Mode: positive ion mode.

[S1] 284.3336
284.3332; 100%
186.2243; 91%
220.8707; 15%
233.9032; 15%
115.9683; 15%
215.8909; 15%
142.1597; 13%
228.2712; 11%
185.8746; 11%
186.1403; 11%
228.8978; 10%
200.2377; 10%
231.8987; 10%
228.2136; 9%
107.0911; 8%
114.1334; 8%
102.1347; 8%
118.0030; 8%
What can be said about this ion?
Losses from the precursor: C4H8 to 228.2712. Low-mass fragments fit 142.1597 C9H20N+. Retention time: 13.4 min.

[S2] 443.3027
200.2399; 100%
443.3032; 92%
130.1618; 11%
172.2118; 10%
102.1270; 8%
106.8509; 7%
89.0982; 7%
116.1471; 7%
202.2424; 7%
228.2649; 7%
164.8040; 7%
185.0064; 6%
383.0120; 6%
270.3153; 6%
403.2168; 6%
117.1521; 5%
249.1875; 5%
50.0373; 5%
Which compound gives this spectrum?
Low-mass fragments fit 102.1270 C6H16N+. Retention time: 13.4 min.

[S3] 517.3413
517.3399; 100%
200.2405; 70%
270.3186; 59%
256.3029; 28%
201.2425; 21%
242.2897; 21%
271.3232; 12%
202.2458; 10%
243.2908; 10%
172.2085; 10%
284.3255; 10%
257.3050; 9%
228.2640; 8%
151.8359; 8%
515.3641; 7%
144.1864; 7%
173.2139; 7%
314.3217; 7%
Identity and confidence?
Unknown. Retention time: 13.4 min.

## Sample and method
Instrument: maXis
Run type: blank
Study: Cave Bacteria Metabolic Profiling
Keywords: Cave Bacteria
